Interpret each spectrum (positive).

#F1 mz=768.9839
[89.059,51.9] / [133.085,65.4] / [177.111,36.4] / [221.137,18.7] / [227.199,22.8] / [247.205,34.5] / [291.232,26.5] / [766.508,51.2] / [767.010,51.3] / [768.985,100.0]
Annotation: Low-mass fragments fit 89.059 C4H9O2+. Elutes at 370 s.

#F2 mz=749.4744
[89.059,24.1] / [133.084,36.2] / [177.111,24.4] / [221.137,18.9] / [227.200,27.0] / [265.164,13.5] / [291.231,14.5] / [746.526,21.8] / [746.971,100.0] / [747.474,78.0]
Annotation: Low-mass fragments fit 89.059 C4H9O2+. Elutes at 370 s.

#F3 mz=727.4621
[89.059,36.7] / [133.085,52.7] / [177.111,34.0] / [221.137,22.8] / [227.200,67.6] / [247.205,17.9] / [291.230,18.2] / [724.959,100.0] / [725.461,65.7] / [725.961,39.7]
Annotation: Low-mass fragments fit 89.059 C4H9O2+. Elutes at 370 s.

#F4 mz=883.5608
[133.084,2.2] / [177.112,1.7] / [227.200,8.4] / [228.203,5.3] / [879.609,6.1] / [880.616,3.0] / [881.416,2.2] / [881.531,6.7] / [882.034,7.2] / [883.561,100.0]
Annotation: Tentatively CCCCCCCCCCCC(=O)OCCOCCOCCOCCOCCOCCOCCOCCOCCOCCOCCOCCOCCOCCOCCO or a related isomer (C42H84O17, [M+Na]+). Elutes at 371 s.

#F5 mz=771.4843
[89.059,19.9] (C4H9O2+) / [133.085,29.5] (C6H13O3+) / [177.111,18.7] / [221.137,8.1] (C10H21O5+) / [227.200,100.0] (C14H27O2+) / [228.203,11.3] / [247.204,9.9] (C17H27O+) / [291.230,8.6] / [768.986,60.5] / [769.488,47.9]
Annotation: C39H72NaO13+; most likely C39H72O13 as [M+Na]+. No structure assigned. A better scan would help confirm this. Confidence 0.71. Elutes at 371 s.
Chance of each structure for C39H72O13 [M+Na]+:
  CCCCCCCCCc1ccc(OCCOCCOCCOCCOCCOCCOCCOCCOCCOCCOCCOCCO)cc1: 0.35
  CCCCCCC(C)(C)c1ccc(OCCOCCOCCOCCOCCOCCOCCOCCOCCOCCOCCOCCO)cc1: 0.06
  none of these: 0.59

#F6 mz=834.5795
[89.059,8.4] (C4H9O2+) / [133.085,13.6] (C6H13O3+) / [177.112,5.7] / [227.200,100.0] (C14H27O2+) / [228.203,16.0] / [817.557,3.0] / [818.558,2.6] / [832.552,5.6] / [833.048,4.9] / [834.580,66.1] (precursor)
Annotation: Likely CCCCCCCCCCCC(=O)OCCOCCOCCOCCOCCOCCOCCOCCOCCOCCOCCOCCOCCOCCO or a close isomer (C40H80O16, [M+NH4]+). Confidence 0.76. Elutes at 371 s.
Chance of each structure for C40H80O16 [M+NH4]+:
  CCCCCCCCCCCC(=O)OCCOCCOCCOCCOCCOCCOCCOCCOCCOCCOCCOCCOCCOCCO: 0.76
  none of these: 0.24

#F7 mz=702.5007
[89.059,12.2] (C4H9O2+) / [133.085,12.4] (C6H13O3+) / [177.111,8.1] / [227.200,100.0] (C14H27O2+) / [228.203,14.6] / [685.474,14.9] (C34H69O13+ loss of NH3) / [686.480,6.5] / [700.468,6.6] / [700.972,5.6] / [702.501,93.2] (precursor)
Annotation: Likely CCCCCCCCCCCC(=O)OCCOCCOCCOCCOCCOCCOCCOCCOCCOCCOCCO or a close isomer (C34H68O13, [M+NH4]+). Likely class: Fatty Acyls. Confidence 0.74. Elutes at 372 s.
Chance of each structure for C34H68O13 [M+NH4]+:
  CCCCCCCCCCCC(=O)OCCOCCOCCOCCOCCOCCOCCOCCOCCOCCOCCO: 0.74
  none of these: 0.26

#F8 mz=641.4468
[89.059,8.1] (C4H9O2+) / [133.085,11.3] (C6H13O3+) / [177.111,6.5] / [221.139,2.7] / [227.199,100.0] (C14H27O2+) / [228.203,14.7] / [359.277,2.2] / [639.386,9.1] / [639.886,6.2] / [641.447,10.1] (precursor)
Annotation: Likely CCCCCCCCCCCC(=O)OCCOCCOCCOCCOCCOCCOCCOCCOCCOCCO or a close isomer (C32H64O12, [M+H]+). Confidence 0.78. Elutes at 373 s.
Chance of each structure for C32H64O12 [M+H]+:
  CCCCCCCCCCCC(=O)OCCOCCOCCOCCOCCOCCOCCOCCOCCOCCO: 0.78
  none of these: 0.22

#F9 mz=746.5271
[89.059,9.1] (C4H9O2+) / [133.085,10.5] (C6H13O3+) / [177.111,4.3] / [227.200,100.0] (C14H27O2+) / [228.203,14.3] / [729.501,5.4] (C36H73O14+ loss of NH3) / [730.509,2.4] / [744.497,3.0] / [744.988,1.7] / [746.528,48.1] (precursor)
Annotation: Likely CCCCCCCCCCCC(=O)OCCOCCOCCOCCOCCOCCOCCOCCOCCOCCOCCOCCO or a close isomer (C36H72O14, [M+NH4]+). Likely class: Fatty Acyls. Confidence 0.72. Elutes at 373 s.
Chance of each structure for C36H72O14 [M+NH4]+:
  CCCCCCCCCCCC(=O)OCCOCCOCCOCCOCCOCCOCCOCCOCCOCCOCCOCCO: 0.72
  none of these: 0.28

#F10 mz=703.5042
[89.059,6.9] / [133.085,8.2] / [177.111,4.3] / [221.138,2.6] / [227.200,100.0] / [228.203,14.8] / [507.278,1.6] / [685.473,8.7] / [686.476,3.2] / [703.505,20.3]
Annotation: Ion formula probably C34H72NO13+. The selected precursor is its M+1 isotope peak. Confidence 0.69. Elutes at 373 s.

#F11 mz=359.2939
[95.085,17.6] (C7H11+) / [109.101,14.0] (C8H13+) / [121.101,17.4] (C9H13+) / [135.116,23.5] (C10H15+) / [149.132,25.9] (C11H17+) / [163.148,21.8] (C12H19+ loss of C12H20O2) / [195.137,14.4] (C12H19O2+ loss of C12H20) / [323.273,9.5] (C24H35+ loss of 2 H2O) / [341.282,10.3] (C24H37O+ loss of H2O) / [359.294,100.0] (precursor)
Annotation: The ion is C24H39O2+. A better scan would help confirm this. Confidence 0.93. Elutes at 374 s.

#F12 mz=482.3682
[89.059,2.0] / [133.085,2.8] / [177.111,1.8] / [227.200,100.0] (C14H27O2+) / [228.203,15.5] / [229.206,1.5] / [465.342,15.8] (C24H49O8+ loss of NH3) / [466.343,3.5] / [482.367,8.5] (precursor)
Annotation: Likely CCCCCCCCCCCC(=O)OCCOCCOCCOCCOCCOCCO or a close isomer (C24H48O8, [M+NH4]+). Likely class: Fatty Acyls. Confidence 0.77. Elutes at 376 s.
Chance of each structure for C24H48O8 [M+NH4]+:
  CCCCCCCCCCCC(=O)OCCOCCOCCOCCOCCOCCO: 0.77
  none of these: 0.23

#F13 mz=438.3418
[89.060,1.4] / [133.084,1.6] / [227.200,100.0] (C14H27O2+) / [228.203,16.4] / [229.206,1.4] / [421.316,12.4] (C22H45O7+ loss of NH3) / [422.320,2.9] / [438.341,3.3] (precursor)
Annotation: Likely CCCCCCCCCCCC(=O)OCCOCCOCCOCCOCCO or a close isomer (C22H44O7, [M+NH4]+). Likely class: Fatty Acyls. Confidence 0.75. Elutes at 377 s.
Chance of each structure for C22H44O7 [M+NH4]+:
  CCCCCCCCCCCC(=O)OCCOCCOCCOCCOCCO: 0.75
  none of these: 0.25

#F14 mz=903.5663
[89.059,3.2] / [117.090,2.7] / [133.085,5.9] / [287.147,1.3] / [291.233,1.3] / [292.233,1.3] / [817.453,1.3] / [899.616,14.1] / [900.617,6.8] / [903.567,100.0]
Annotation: Ion formula probably C45H84NaO16+. This ion alone may not settle the call. Elutes at 378 s.

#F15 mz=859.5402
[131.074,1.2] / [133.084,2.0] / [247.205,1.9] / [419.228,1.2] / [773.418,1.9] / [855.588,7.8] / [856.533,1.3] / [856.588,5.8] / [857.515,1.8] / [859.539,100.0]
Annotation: Ion formula probably C43H80NaO15+. A better scan would help confirm this. Elutes at 379 s.

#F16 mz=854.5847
[89.059,19.3] (C4H9O2+) / [133.085,32.9] (C6H13O3+) / [177.109,5.8] / [247.206,14.8] (C17H27O+) / [248.210,6.6] / [291.231,18.1] (C19H31O2+) / [773.427,8.4] / [837.562,7.6] / [851.486,7.1] / [854.584,100.0] (precursor)
Annotation: Tentatively CCCCCCCCCc1ccc(OCCOCCOCCOCCOCCOCCOCCOCCOCCOCCOCCOCCOCCOCCO)cc1 or a related isomer (C43H80O15, [M+NH4]+). Confidence 0.50. Elutes at 379 s.
Chance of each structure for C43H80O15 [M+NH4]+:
  CCCCCCCCCc1ccc(OCCOCCOCCOCCOCCOCCOCCOCCOCCOCCOCCOCCOCCOCCO)cc1: 0.41
  CCCCCCC(C)(C)c1ccc(OCCOCCOCCOCCOCCOCCOCCOCCOCCOCCOCCOCCOCCOCCO)cc1: 0.19
  none of these: 0.40

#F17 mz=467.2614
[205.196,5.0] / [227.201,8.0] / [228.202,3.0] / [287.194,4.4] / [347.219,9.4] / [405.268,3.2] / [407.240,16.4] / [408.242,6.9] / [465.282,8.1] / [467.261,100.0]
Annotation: Ion formula probably C23H40NaO8+. A better scan would help confirm this. Elutes at 379 s.

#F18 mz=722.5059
[89.059,23.0] (C4H9O2+) / [133.085,18.8] (C6H13O3+) / [247.205,19.5] (C17H27O+) / [291.231,18.1] (C19H31O2+) / [545.315,9.7] / [605.334,9.9] / [665.355,20.4] / [705.468,9.5] / [720.430,8.0] / [722.505,100.0] (precursor)
Annotation: Tentatively CCCCCCCCCc1ccc(OCCOCCOCCOCCOCCOCCOCCOCCOCCOCCOCCO)cc1 (C37H68O12, [M+NH4]+). Confidence 0.65. Elutes at 379 s.
Chance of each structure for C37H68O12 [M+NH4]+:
  CCCCCCCCCc1ccc(OCCOCCOCCOCCOCCOCCOCCOCCOCCOCCOCCO)cc1: 0.65
  none of these: 0.35

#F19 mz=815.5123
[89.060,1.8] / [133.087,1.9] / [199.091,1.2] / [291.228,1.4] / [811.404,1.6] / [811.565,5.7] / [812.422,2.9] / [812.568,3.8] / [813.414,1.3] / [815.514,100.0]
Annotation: Ion formula probably C41H76NaO14+. This ion alone may not settle the call. Elutes at 380 s.

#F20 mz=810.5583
[89.059,20.2] (C4H9O2+) / [121.062,9.1] / [133.084,28.1] (C6H13O3+) / [177.108,9.1] / [247.206,20.9] (C17H27O+) / [291.230,19.9] (C19H31O2+) / [751.387,7.4] / [807.437,10.4] / [807.483,9.8] / [810.558,100.0] (precursor)
Annotation: Tentatively CCCCCCCCCc1ccc(OCCOCCOCCOCCOCCOCCOCCOCCOCCOCCOCCOCCOCCO)cc1 (C41H76O14, [M+NH4]+). Confidence 0.68. Elutes at 380 s.
Chance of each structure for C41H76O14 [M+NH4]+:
  CCCCCCCCCc1ccc(OCCOCCOCCOCCOCCOCCOCCOCCOCCOCCOCCOCCOCCO)cc1: 0.68
  none of these: 0.32

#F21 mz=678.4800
[89.060,16.4] (C4H9O2+) / [121.064,6.2] (C8H9O+) / [133.085,19.9] (C6H13O3+) / [177.111,7.3] / [247.205,15.7] (C17H27O+) / [291.231,11.1] (C19H31O2+) / [597.327,5.6] / [661.447,14.3] (C35H65O11+ loss of NH3) / [662.451,6.7] / [678.480,100.0] (precursor)
Annotation: C35H68NO11+; most likely C35H64O11 as [M+NH4]+. No structure assigned. Confidence 0.75. Elutes at 380 s.
Chance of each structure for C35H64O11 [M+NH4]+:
  CCCCCCCCCc1ccc(OCCOCCOCCOCCOCCOCCOCCOCCOCCOCCO)cc1: 0.27
  CCCCCCC(C)(C)c1ccc(OCCOCCOCCOCCOCCOCCOCCOCCOCCOCCO)cc1: 0.16
  CC(C)CC(C)CC(C)c1ccc(OCCOCCOCCOCCOCCOCCOCCOCCOCCOCCO)cc1: 0.04
  none of these: 0.53

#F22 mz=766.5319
[89.059,15.9] (C4H9O2+) / [133.085,30.7] (C6H13O3+) / [175.094,7.1] (C8H15O4+) / [177.112,9.6] / [247.204,13.3] (C17H27O+) / [291.229,16.2] (C19H31O2+) / [397.271,9.9] (C26H37O3+) / [749.504,7.7] (C39H73O13+ loss of NH3) / [763.506,7.5] / [766.533,100.0] (precursor)
Annotation: Ion formula probably C39H76NO13+. Confidence 0.59. Elutes at 381 s.
Chance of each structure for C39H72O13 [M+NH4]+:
  CCCCCCCCCc1ccc(OCCOCCOCCOCCOCCOCCOCCOCCOCCOCCOCCOCCO)cc1: 0.48
  none of these: 0.52

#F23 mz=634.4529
[89.059,14.5] (C4H9O2+) / [133.085,18.1] (C6H13O3+) / [165.089,4.1] (C10H13O2+) / [177.112,7.2] / [221.137,4.5] (C10H21O5+) / [247.206,10.2] / [291.229,10.8] (C19H31O2+) / [617.424,24.6] (C33H61O10+ loss of NH3) / [618.434,7.8] / [634.454,100.0] (precursor)
Annotation: Tentatively Nonoxynol-9, CCCCCCCCCc1ccc(OCCOCCOCCOCCOCCOCCOCCOCCOCCO)cc1 (C33H60O10, [M+NH4]+). Confidence 0.63. Elutes at 381 s.
Chance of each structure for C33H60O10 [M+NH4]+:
  Nonoxynol-9, CCCCCCCCCc1ccc(OCCOCCOCCOCCOCCOCCOCCOCCOCCO)cc1: 0.63
  CCCCCCC(C)(C)c1ccc(OCCOCCOCCOCCOCCOCCOCCOCCOCCO)cc1: 0.07
  CCC(C)CCC(CC)c1ccc(OCCOCCOCCOCCOCCOCCOCCOCCOCCO)cc1: 0.06
  CCC(C)CC(C)(CC)c1ccc(OCCOCCOCCOCCOCCOCCOCCOCCOCCO)cc1: 0.04
  none of these: 0.20

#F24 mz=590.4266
[89.059,22.0] / [121.064,10.4] (C8H9O+) / [133.084,22.6] / [165.091,7.9] (C10H13O2+) / [247.204,16.3] (C17H27O+) / [291.231,20.1] (C19H31O2+) / [292.234,10.3] / [573.402,38.2] / [574.408,12.7] / [590.425,100.0] (precursor)
Annotation: Ion formula probably C31H60NO9+. Confidence 0.79. Elutes at 381 s.

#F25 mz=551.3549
[89.060,2.2] / [133.086,2.1] / [147.114,2.2] / [231.210,4.7] (C17H27+) / [373.234,3.8] (C21H34NaO4+ loss of C8H18O4) / [411.275,2.5] (C23H39O6+ loss of C6H13NaO2) / [433.259,5.3] / [471.296,3.3] (C25H43O8+ loss of C4H9Na) / [493.276,8.3] (C25H42NaO8+ loss of C4H10) / [551.355,100.0] (precursor)
Annotation: Ion formula probably C29H52NaO8+. This ion alone may not settle the call. Confidence 0.89. Elutes at 384 s.

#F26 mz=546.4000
[89.059,22.1] / [133.085,34.0] / [247.205,14.6] (C17H27O+) / [291.231,16.7] (C19H31O2+) / [403.234,15.2] / [411.280,20.3] / [471.296,22.9] / [529.374,58.7] (C29H53O8+ loss of NH3) / [530.377,18.1] / [546.400,100.0] (precursor)
Annotation: Ion formula probably C29H56NO8+. Confidence 0.80. Elutes at 384 s.

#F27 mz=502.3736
[89.059,28.8] / [121.062,17.3] / [133.085,48.8] / [177.112,15.3] / [209.119,18.6] (C15H15N+•) / [247.205,15.8] (C17H27O+) / [359.205,57.8] (C18H31O7+ loss of C9H21N) / [485.346,100.0] (C27H49O7+ loss of NH3) / [486.356,27.7] / [502.372,62.5] (precursor)
Annotation: C27H52NO7+; most likely C27H48O7 as [M+NH4]+. No structure assigned. Confidence 0.85. Elutes at 385 s.
Chance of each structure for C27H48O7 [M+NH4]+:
  CCCCCCC(C)(C)c1ccc(OCCOCCOCCOCCOCCOCCO)cc1: 0.13
  CCCCCCCCCc1ccc(OCCOCCOCCOCCOCCOCCO)cc1: 0.12
  none of these: 0.75

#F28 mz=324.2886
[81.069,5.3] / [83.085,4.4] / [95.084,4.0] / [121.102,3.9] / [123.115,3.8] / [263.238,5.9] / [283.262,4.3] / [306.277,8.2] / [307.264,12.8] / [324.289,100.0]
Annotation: The ion is C20H38NO2+. Elutes at 387 s.

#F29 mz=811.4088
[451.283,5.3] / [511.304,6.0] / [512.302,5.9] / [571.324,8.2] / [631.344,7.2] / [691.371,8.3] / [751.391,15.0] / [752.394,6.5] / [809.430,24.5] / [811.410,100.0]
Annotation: Ion formula probably C39H64NaO16+. A better scan would help confirm this. Elutes at 388 s.

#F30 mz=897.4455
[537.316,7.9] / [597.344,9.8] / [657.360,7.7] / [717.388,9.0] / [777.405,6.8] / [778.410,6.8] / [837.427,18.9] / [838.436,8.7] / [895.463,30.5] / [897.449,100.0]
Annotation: Unknown. Elutes at 389 s.

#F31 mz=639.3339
[89.060,6.4] (C4H9O2+) / [257.228,5.7] / [399.251,4.8] / [459.276,11.6] (C20H43O11+ loss of C11H9NaO) / [519.295,12.6] (C29H43O8+ loss of C2H9NaO4) / [520.293,4.7] / [579.316,21.2] (C31H47O10+ loss of H5NaO2) / [580.321,10.9] / [637.357,15.6] / [639.336,100.0] (precursor)
Annotation: Ion formula probably C31H52NaO12+. A better scan would help confirm this. Confidence 0.74. Elutes at 389 s.

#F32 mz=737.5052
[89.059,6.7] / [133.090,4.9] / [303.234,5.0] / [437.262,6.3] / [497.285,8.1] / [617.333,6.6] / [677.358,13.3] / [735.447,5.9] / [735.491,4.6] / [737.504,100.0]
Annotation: Ion formula probably C36H74NaO13+. This ion alone may not settle the call. Elutes at 390 s.

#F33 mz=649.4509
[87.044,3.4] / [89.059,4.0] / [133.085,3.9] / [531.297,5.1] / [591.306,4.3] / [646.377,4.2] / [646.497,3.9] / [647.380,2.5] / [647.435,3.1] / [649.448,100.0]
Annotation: Ion formula probably C32H66NaO11+. A better scan would help confirm this. Elutes at 391 s.

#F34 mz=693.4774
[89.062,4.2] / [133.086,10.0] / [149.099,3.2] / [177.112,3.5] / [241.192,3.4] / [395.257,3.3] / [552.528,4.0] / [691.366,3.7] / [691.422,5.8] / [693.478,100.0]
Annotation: Ion formula probably C36H69O12+. A better scan would help confirm this. Elutes at 391 s.

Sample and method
Organism or sample type: Homo sapiens
Instrument: maXis
Study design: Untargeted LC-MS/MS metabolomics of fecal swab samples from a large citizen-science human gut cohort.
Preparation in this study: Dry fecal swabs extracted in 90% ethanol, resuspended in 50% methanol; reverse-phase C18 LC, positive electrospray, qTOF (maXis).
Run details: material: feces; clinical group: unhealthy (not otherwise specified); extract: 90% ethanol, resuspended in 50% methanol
Dataset: AmericanGut3K dataset
